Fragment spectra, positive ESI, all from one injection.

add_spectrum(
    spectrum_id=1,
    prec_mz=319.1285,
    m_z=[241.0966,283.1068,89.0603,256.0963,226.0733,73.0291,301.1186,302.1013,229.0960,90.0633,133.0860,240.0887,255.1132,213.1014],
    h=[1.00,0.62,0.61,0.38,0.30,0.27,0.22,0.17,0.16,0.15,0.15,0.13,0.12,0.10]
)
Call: Ion formula C16H19N2O5+; adduct and structure open. A better scan would help confirm this. RT 713 s.

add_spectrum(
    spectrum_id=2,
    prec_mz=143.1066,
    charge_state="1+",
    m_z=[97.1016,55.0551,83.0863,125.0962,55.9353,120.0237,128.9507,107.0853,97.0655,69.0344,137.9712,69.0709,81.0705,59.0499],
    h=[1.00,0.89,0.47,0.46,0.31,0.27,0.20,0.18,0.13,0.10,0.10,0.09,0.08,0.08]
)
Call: [M+H]+ of C8H14O2; best candidate, uncertain: gamma-Octanolactone, CCCCC1CCC(=O)O1. RT 573 s.
Annotated peaks: m/z 125.0962 C8H13O+ loss of H2O; m/z 107.0853 C8H11+ loss of 2 H2O; m/z 97.1016 C7H13+ loss of CH2O2; m/z 97.0655 C6H9O+ loss of C2H6O; m/z 83.0863 C6H11+ loss of C2H4O2; m/z 81.0705 C6H9+ loss of C2H6O2; m/z 69.0709 C5H9+ loss of C3H6O2; m/z 69.0344 C4H5O+ loss of C4H10O; m/z 59.0499 C3H7O+ loss of C5H8O; m/z 55.0551 C4H7+ loss of C4H8O2
Ranked candidates for C8H14O2 [M+H]+: gamma-Octanolactone, CCCCC1CCC(=O)O1 (50%); CCCC1CCCC(=O)O1 (17%); something else (33%)

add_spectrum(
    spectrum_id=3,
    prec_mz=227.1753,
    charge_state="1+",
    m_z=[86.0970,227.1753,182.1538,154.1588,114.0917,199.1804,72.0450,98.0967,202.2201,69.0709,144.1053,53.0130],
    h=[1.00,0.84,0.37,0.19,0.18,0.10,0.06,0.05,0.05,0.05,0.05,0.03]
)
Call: [M+H]+ of C12H22N2O2; a weak lead is Cyclo(L-leucyl-leucyl), CC(C)CC1NC(=O)C(CC(C)C)NC1=O or something close to it. RT 902 s.
Annotated peaks: m/z 227.1753 C12H23N2O2+ precursor; m/z 199.1804 C11H23N2O+ loss of CO; m/z 182.1538 C11H20NO+ loss of CH3NO; m/z 154.1588 C10H20N+ loss of C2H3NO2; m/z 114.0917 C6H12NO+; m/z 98.0967 C6H12N+; m/z 86.0970 C5H12N+; m/z 72.0450 C3H6NO+; m/z 69.0709 C5H9+
Ranked candidates for C12H22N2O2 [M+H]+: Cyclo(L-leucyl-leucyl), CC(C)CC1NC(=O)C(CC(C)C)NC1=O (51%); Cyclo-(Leu-Ile), CCC(C)C1N=C(O)C(CC(C)C)N=C1O (4%); something else (45%)

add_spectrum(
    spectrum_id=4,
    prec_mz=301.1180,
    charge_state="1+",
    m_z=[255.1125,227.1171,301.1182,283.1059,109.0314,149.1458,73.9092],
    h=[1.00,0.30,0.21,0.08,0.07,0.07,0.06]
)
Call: Likely formula C16H16N2O4 ([M+H]+, ion C16H17N2O4+). RT 769 s.

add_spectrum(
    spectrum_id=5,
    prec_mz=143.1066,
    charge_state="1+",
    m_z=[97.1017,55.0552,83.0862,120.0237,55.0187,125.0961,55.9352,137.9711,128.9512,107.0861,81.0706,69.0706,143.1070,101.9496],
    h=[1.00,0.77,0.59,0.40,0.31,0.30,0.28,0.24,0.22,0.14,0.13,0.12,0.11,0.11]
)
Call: [M+H]+ of C8H14O2; best candidate, uncertain: gamma-Octanolactone, CCCCC1CCC(=O)O1. Likely class: Lactones. RT 834 s.
Annotated peaks: m/z 143.1070 C8H15O2+ precursor; m/z 125.0961 C8H13O+ loss of H2O; m/z 107.0861 C8H11+ loss of 2 H2O; m/z 97.1017 C7H13+ loss of CH2O2; m/z 83.0862 C6H11+ loss of C2H4O2; m/z 81.0706 C6H9+ loss of C2H6O2; m/z 69.0706 C5H9+ loss of C3H6O2; m/z 55.0552 C4H7+ loss of C4H8O2; m/z 55.0187 C3H3O+ loss of C5H12O
Ranked candidates for C8H14O2 [M+H]+: gamma-Octanolactone, CCCCC1CCC(=O)O1 (51%); CCCC1CCCC(=O)O1 (17%); something else (32%)

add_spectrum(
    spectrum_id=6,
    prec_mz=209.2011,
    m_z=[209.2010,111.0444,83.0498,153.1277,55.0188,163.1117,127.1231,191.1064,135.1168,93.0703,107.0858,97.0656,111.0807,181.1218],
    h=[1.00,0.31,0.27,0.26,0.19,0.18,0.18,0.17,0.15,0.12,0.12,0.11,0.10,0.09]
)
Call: Ion formula probably C13H25N2+. A better scan would help confirm this. RT 876 s.

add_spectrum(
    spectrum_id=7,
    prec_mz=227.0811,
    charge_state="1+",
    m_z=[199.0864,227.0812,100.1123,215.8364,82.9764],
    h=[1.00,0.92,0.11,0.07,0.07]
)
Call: Likely formula C13H10N2O2 ([M+H]+, ion C13H11N2O2+). RT 556 s.
Annotated peaks: m/z 227.0812 C13H11N2O2+ precursor; m/z 199.0864 C12H11N2O+ loss of CO

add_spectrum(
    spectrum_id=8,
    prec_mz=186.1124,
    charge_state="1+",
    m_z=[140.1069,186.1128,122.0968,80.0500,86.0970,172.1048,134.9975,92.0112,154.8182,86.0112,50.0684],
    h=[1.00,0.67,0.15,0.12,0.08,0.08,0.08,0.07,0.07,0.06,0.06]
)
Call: Likely formula C9H15NO3 ([M+H]+, ion C9H16NO3+). Likely class: Carboxylic acids and derivatives. RT 643 s.
Annotated peaks: m/z 186.1128 C9H16NO3+ precursor; m/z 140.1069 C8H14NO+ loss of CH2O2; m/z 122.0968 C8H12N+ loss of CH2O2 + H2O; m/z 86.0970 C5H12N+; m/z 80.0500 C5H6N+

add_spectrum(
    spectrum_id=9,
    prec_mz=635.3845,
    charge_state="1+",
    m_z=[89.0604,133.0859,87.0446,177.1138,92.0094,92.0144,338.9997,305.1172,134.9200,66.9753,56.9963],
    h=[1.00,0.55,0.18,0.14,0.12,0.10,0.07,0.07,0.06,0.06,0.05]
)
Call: [M+H]+ of C28H58O15, probably HO-PEG14-OH, OCCOCCOCCOCCOCCOCCOCCOCCOCCOCCOCCOCCOCCOCCO. Likely class: Organooxygen compounds. RT 711 s.
Annotated peaks: m/z 133.0859 C6H13O3+ (piece *CCOCCOCCO); m/z 89.0604 C4H9O2+ (piece *CCOCCO); m/z 87.0446 C4H7O2+
Ranked candidates for C28H58O15 [M+H]+: HO-PEG14-OH, OCCOCCOCCOCCOCCOCCOCCOCCOCCOCCOCCOCCOCCOCCO (81%); something else (19%)

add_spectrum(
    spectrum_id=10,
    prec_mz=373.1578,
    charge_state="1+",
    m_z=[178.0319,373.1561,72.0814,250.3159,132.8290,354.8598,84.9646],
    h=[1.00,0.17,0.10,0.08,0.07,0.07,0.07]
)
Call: [M+H]+ of C20H24N2O3S, probably Desacetyldiltiazem, COc1ccc(C2Sc3ccccc3N(CCN(C)C)C(=O)C2O)cc1. RT 887 s.
Annotated peaks: m/z 373.1561 C20H25N2O3S+ precursor; m/z 178.0319 C9H8NOS+; m/z 72.0814 C4H10N+ (piece *CCN(C)C)
Ranked candidates for C20H24N2O3S [M+H]+: Desacetyldiltiazem, COc1ccc(C2Sc3ccccc3N(CCN(C)C)C(=O)C2O)cc1 (79%); something else (21%)

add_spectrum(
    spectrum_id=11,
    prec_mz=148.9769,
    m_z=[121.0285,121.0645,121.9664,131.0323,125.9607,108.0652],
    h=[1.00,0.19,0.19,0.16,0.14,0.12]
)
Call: Losses from the precursor: HCN to 121.9664. No confident formula. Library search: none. RT 681 s.

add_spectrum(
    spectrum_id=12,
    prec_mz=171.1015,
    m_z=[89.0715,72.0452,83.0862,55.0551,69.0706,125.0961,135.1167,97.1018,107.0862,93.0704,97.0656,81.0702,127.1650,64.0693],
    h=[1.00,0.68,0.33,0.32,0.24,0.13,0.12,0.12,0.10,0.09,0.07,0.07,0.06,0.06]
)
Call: Ion formula C9H15O3+; adduct and structure open. RT 664 s.

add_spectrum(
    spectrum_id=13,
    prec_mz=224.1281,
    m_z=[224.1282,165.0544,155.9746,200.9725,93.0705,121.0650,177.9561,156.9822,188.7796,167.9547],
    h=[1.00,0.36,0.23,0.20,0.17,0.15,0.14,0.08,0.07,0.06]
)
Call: Ion formula probably C12H18NO3+. RT 715 s.

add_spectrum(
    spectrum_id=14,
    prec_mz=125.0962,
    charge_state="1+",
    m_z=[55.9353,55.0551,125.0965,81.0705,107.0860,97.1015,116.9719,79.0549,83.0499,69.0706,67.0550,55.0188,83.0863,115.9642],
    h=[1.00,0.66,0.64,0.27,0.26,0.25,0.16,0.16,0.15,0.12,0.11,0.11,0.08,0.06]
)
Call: Ion formula C8H13O+; adduct and structure open. RT 608 s.
Annotated peaks: m/z 125.0965 C8H13O+ precursor; m/z 107.0860 C8H11+ loss of H2O; m/z 97.1015 C7H13+ loss of CO; m/z 83.0863 C6H11+ loss of C2H2O; m/z 83.0499 C5H7O+ loss of C3H6; m/z 81.0705 C6H9+ loss of C2H4O; m/z 79.0549 C6H7+ loss of C2H6O; m/z 69.0706 C5H9+ loss of C3H4O; m/z 67.0550 C5H7+ loss of C3H6O; m/z 55.0551 C4H7+ loss of C4H6O; m/z 55.0188 C3H3O+ loss of C5H10

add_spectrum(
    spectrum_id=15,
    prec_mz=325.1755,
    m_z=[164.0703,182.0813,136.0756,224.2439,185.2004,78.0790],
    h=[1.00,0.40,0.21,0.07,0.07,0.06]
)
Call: Ion formula probably C16H25N2O5+. This spectrum alone may not be enough to confirm it. RT 626 s.
Annotated peaks: m/z 182.0813 C9H12NO3+; m/z 164.0703 C9H10NO2+; m/z 136.0756 C8H10NO+

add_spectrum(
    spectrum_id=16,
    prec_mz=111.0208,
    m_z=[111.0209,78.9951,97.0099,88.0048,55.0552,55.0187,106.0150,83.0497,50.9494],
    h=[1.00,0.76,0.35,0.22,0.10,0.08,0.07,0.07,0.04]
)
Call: Losses from the precursor: CH4O to 78.9951. No confident formula. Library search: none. RT 844 s.

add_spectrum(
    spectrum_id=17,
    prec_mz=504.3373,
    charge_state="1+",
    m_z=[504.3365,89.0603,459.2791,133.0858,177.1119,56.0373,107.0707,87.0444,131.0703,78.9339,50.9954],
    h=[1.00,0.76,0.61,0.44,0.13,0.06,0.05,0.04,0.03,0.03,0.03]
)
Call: By mass alone: 107.0707 C4H11O3+, 89.0603 C4H9O2+, 87.0444 C4H7O2+. Possible markers: 89.0603 (polyethylene glycol unit). No confident formula. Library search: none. RT 590 s.

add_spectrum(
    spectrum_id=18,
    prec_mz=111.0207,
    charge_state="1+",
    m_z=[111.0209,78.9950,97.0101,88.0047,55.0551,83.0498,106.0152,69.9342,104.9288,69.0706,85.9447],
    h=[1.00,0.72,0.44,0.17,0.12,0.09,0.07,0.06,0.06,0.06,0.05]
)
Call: Losses from the precursor: CH4O to 78.9950. No confident formula. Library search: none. RT 932 s.

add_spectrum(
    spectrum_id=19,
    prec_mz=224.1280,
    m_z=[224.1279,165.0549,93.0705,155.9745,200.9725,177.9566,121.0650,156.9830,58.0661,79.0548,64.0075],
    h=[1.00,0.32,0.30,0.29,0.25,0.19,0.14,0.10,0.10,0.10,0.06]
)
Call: Ion formula probably C12H18NO3+. RT 825 s.
Annotated peaks: m/z 224.1279 C12H18NO3+ precursor; m/z 165.0549 C9H9O3+ loss of C3H9N; m/z 121.0650 C8H9O+; m/z 93.0705 C7H9+; m/z 79.0548 C6H7+; m/z 58.0661 C3H8N+

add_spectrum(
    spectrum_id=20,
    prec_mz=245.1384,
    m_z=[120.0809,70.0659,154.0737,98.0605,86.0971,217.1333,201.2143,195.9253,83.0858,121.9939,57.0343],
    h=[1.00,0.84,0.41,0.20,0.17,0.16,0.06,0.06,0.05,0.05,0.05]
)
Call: By mass alone: 120.0809 C8H10N+, 98.0605 C5H8NO+, 86.0971 C5H12N+, 83.0858 C6H11+. Possible markers: 120.0809 (phenylalanine immonium), 86.0971 (leucine or isoleucine immonium). No confident formula. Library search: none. RT 704 s.

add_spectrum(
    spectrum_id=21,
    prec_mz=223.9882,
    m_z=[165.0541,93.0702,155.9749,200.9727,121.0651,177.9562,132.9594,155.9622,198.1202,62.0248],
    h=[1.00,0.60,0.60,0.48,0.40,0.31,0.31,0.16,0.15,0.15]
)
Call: Likely inorganic or metal-containing ion. A better scan would help confirm this. RT 845 s.

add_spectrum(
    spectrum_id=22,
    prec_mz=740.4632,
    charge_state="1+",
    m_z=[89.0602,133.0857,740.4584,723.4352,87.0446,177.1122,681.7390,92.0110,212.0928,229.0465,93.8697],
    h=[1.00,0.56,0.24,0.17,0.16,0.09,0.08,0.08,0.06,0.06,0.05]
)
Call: [M+NH4]+ of C32H66O17, probably HO-PEG16-OH, OCCOCCOCCOCCOCCOCCOCCOCCOCCOCCOCCOCCOCCOCCOCCOCCO. RT 761 s.
Annotated peaks: m/z 740.4584 C32H70NO17+ precursor; m/z 212.0928 C10H14NO4+; m/z 177.1122 C8H17O4+ (piece *CCOCCOCCOCCO); m/z 133.0857 C6H13O3+ (piece *CCOCCOCCO); m/z 89.0602 C4H9O2+ (piece *CCOCCO); m/z 87.0446 C4H7O2+
Ranked candidates for C32H66O17 [M+NH4]+: HO-PEG16-OH, OCCOCCOCCOCCOCCOCCOCCOCCOCCOCCOCCOCCOCCOCCOCCOCCO (81%); something else (19%)

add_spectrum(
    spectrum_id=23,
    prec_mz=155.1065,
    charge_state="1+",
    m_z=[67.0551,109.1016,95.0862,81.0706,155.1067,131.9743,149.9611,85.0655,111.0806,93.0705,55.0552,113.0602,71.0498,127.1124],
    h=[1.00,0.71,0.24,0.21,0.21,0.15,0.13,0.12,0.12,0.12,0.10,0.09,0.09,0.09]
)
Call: Likely formula C9H14O2 ([M+H]+, ion C9H15O2+). RT 911 s.
Annotated peaks: m/z 155.1067 C9H15O2+ precursor; m/z 127.1124 C8H15O+ loss of CO; m/z 113.0602 C6H9O2+ loss of C3H6; m/z 111.0806 C7H11O+ loss of C2H4O; m/z 109.1016 C8H13+ loss of CH2O2; m/z 95.0862 C7H11+ loss of C2H4O2; m/z 93.0705 C7H9+ loss of C2H6O2; m/z 85.0655 C5H9O+ loss of C4H6O; m/z 81.0706 C6H9+ loss of C3H6O2; m/z 71.0498 C4H7O+ loss of C5H8O; m/z 67.0551 C5H7+ loss of C4H8O2; m/z 55.0552 C4H7+

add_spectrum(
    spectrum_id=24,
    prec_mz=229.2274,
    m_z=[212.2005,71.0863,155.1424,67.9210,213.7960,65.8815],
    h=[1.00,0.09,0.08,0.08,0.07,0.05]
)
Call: Ion formula C13H29N2O+; adduct and structure open. A better scan would help confirm this. RT 1097 s.

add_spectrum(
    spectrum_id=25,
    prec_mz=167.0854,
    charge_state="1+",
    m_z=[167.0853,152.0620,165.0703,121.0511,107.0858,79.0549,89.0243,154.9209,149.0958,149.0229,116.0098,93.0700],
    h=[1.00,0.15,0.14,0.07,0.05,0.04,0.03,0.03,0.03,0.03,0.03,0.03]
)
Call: Ion formula C13H11+; adduct and structure open. RT 991 s.

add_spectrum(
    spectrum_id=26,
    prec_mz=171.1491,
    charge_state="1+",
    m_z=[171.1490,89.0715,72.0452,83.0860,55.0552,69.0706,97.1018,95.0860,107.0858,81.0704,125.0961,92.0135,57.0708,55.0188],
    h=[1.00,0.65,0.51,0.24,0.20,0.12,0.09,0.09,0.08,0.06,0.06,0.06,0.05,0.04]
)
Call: Likely formula C9H18N2O ([M+H]+, ion C9H19N2O+). RT 663 s.
Annotated peaks: m/z 171.1490 C9H19N2O+ precursor; m/z 125.0961 C8H13O+ loss of CH6N2; m/z 107.0858 C8H11+ loss of CH8N2O; m/z 97.1018 C7H13+ loss of C2H6N2O; m/z 95.0860 C7H11+ loss of C2H8N2O; m/z 89.0715 C3H9N2O+ loss of C6H10; m/z 83.0860 C6H11+ loss of C3H8N2O; m/z 81.0704 C6H9+ loss of C3H10N2O; m/z 72.0452 C3H6NO+ loss of C6H13N; m/z 69.0706 C5H9+; m/z 57.0708 C4H9+; m/z 55.0552 C4H7+; m/z 55.0188 C3H3O+
Ranked candidates for C9H18N2O [M+H]+: 3-Cyclohexyl-1,1-dimethylurea, CN(C)C(=O)NC1CCCCC1 (48%); something else (52%)

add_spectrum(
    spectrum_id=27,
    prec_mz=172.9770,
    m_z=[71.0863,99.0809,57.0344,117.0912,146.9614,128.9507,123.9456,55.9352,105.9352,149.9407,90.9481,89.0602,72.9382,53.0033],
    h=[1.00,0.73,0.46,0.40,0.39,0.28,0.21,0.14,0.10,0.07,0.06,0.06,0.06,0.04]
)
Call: Likely inorganic or metal-containing ion. A better scan would help confirm this. RT 861 s.

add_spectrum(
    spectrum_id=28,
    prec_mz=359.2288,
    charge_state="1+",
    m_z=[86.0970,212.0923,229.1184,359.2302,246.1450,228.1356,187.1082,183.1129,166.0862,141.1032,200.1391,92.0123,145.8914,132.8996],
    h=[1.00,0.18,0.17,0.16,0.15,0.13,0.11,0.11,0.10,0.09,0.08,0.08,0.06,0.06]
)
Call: [M+H]+ of C16H30N4O5; a weak lead is Leu-Asn-Ile, CCC(C)C(NC(=O)C(CC(N)=O)NC(=O)C(N)CC(C)C)C(=O)O or something close to it. RT 558 s.
Annotated peaks: m/z 359.2302 C16H31N4O5+ precursor; m/z 246.1450 C10H20N3O4+; m/z 229.1184 C10H17N2O4+; m/z 228.1356 C10H18N3O3+; m/z 212.0923 C10H14NO4+; m/z 200.1391 C9H18N3O2+; m/z 187.1082 C8H15N2O3+; m/z 183.1129 C9H15N2O2+; m/z 166.0862 C9H12NO2+; m/z 141.1032 C7H13N2O+; m/z 86.0970 C5H12N+

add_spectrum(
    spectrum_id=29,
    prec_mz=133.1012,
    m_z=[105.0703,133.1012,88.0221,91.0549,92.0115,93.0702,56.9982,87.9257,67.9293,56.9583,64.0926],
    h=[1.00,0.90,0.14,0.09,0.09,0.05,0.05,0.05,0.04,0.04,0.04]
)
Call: Losses from the precursor: C2H4 to 105.0703. Ranked ion formulas (unconfirmed): C10H13+, score 0.68. Under C10H13+: fragment formulas: 105.0703 C8H9+, 93.0702 C7H9+, 91.0549 C7H7+. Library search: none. RT 886 s.

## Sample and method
Instrument: Q Exactive
Sample metadata: method: iterative inclusion list acquisition; material: sewage sludge
Project: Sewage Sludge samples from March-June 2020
